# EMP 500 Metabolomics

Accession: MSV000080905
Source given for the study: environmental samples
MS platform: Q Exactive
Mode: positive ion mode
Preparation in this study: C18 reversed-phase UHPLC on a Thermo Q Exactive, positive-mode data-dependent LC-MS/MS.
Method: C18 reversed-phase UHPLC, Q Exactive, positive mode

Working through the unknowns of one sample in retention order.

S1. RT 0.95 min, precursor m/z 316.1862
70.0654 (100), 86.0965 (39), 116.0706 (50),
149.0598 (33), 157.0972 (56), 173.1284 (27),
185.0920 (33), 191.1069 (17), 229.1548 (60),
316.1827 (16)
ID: [M+H]+ of C14H25N3O5; a weak lead is Ser-Pro-Ile, CCC(C)C(NC(=O)C1CCCN1C(=O)C(N)CO)C(=O)O or something close to it.
Chance of each structure for C14H25N3O5 [M+H]+: Ser-Pro-Ile, CCC(C)C(NC(=O)C1CCCN1C(=O)C(N)CO)C(=O)O 0.52 | Ser-Pro-Leu, CC(C)CC(NC(=O)C1CCCN1C(=O)C(N)CO)C(=O)O 0.10 | other 0.38
Peak formulas, by exact mass: 70.0654 C4H8N+ | 86.0965 C5H12N+ | 116.0706 C5H10NO2+ | 149.0598 C9H9O2+ | 157.0972 C7H13N2O2+ | 173.1284 C8H17N2O2+ | 185.0920 C8H13N2O3+ | 191.1069 C12H15O2+ | 229.1548 C11H21N2O3+ loss of C3H5NO2

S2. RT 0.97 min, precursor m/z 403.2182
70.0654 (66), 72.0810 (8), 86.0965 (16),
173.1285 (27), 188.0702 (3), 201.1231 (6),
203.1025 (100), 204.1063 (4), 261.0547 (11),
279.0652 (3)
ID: Ion formula probably C17H31N4O7+.
Chance of each structure for C17H30N4O7 [M+H]+: CCC(C)C(NC(=O)C(N)CO)C(=O)N1CCCC1C(=O)NC(CO)C(=O)O (in silico) 0.04 | CC(C)CC(NC(=O)C(N)CO)C(=O)N1CCCC1C(=O)NC(CO)C(=O)O (in silico) 0.04 | CC(C)CC(N)C(=O)NC(CO)C(=O)N1CCCC1C(=O)NC(CO)C(=O)O (in silico) 0.03 | other 0.89
Peak formulas, by exact mass: 70.0654 C4H8N+ | 72.0810 C4H10N+ | 86.0965 C5H12N+ | 173.1285 C8H17N2O2+ | 201.1231 C9H17N2O3+ | 203.1025 C8H15N2O4+

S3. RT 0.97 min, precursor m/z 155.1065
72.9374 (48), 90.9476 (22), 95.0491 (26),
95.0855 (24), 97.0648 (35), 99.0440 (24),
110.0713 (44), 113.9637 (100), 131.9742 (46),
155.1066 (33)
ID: Ion C9H15O2+, likely [M+H]+ of C9H14O2; structure open.
